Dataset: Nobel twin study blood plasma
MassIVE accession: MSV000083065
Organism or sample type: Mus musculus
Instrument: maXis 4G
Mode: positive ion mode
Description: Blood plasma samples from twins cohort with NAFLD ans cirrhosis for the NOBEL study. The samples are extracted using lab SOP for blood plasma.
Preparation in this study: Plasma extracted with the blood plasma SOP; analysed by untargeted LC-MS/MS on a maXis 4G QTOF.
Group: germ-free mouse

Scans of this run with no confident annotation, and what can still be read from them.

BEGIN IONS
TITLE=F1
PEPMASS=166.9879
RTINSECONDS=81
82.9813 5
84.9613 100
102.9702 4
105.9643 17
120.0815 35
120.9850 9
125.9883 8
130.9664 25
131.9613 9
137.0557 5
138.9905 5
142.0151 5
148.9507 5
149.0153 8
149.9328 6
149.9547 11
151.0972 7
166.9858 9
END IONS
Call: Likely inorganic or metal-containing ion.

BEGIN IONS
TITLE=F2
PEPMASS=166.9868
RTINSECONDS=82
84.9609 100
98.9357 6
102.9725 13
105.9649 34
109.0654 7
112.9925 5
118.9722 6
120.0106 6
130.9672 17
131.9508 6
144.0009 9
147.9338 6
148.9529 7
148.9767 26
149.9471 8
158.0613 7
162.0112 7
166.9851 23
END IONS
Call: Likely inorganic or metal-containing ion.

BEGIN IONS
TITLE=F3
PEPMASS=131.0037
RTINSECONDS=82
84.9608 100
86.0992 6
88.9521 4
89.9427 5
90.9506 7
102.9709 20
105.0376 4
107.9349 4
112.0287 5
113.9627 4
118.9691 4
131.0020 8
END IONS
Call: Likely inorganic or metal-containing ion.

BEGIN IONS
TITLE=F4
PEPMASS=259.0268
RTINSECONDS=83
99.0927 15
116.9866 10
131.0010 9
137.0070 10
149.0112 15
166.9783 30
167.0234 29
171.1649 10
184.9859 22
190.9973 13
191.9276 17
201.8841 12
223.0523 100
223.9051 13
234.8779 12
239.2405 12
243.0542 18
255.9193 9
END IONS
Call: Ion formula probably C13H8ClN2O2+.

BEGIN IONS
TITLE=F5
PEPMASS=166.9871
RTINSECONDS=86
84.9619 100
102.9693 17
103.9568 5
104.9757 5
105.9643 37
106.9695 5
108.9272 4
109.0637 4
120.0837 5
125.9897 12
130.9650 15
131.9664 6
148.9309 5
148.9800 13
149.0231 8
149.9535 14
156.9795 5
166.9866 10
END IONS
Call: Likely inorganic or metal-containing ion.

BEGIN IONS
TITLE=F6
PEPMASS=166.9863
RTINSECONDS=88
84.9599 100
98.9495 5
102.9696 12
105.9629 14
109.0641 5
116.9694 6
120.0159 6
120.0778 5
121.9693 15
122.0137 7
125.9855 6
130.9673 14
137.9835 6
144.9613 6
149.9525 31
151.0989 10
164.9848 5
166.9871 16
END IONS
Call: Likely inorganic or metal-containing ion.

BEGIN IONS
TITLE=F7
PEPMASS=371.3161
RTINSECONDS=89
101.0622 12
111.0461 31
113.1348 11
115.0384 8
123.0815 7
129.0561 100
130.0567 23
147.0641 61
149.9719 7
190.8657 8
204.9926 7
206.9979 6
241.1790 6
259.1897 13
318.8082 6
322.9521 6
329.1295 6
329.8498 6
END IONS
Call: The ion is C22H43O4+. A better scan would help confirm this.

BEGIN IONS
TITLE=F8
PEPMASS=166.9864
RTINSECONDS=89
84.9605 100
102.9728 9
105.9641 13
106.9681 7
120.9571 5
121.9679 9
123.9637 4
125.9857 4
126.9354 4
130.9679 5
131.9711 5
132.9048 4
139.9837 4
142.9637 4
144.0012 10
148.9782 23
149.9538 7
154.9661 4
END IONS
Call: Likely inorganic or metal-containing ion.

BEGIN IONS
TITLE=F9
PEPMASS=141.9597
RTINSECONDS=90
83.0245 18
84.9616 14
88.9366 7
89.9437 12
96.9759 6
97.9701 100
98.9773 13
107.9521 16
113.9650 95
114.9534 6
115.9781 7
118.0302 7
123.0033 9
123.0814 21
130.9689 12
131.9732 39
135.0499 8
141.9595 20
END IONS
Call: Likely inorganic or metal-containing ion.

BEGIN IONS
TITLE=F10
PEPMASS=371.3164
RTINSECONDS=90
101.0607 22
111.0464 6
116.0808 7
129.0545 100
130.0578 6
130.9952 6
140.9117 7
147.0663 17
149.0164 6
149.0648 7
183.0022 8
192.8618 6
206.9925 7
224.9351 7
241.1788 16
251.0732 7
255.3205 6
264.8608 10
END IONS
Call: The ion is C22H43O4+.

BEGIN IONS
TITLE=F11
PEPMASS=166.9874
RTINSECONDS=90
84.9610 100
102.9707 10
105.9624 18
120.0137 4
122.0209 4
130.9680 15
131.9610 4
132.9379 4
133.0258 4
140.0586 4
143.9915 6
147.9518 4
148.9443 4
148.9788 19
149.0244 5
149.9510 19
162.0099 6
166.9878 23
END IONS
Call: Likely inorganic or metal-containing ion.

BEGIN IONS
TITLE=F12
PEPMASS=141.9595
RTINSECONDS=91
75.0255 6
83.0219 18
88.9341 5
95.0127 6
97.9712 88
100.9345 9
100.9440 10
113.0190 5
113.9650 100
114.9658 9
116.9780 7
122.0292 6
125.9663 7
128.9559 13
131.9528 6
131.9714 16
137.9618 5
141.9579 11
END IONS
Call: Likely inorganic or metal-containing ion.

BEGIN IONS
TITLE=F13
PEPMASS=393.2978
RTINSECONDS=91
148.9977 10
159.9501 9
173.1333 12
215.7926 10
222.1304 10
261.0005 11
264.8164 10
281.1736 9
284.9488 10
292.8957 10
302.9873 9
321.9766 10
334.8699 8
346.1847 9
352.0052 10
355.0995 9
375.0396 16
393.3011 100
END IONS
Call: The ion is C22H42NaO4+. Another ion of the same compound would help confirm this.

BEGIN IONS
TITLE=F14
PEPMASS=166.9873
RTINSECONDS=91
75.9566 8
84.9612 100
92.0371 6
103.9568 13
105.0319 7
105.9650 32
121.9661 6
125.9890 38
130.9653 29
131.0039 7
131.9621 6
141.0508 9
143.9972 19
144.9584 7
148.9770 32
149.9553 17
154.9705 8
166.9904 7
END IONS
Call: Likely inorganic or metal-containing ion.

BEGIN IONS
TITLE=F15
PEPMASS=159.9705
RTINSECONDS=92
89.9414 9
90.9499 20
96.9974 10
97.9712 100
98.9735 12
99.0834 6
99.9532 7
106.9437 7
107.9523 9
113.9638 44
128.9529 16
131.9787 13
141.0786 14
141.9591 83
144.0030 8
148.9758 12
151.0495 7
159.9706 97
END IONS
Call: Ion formula probably C4H2NO4S+. A better scan would help confirm this.
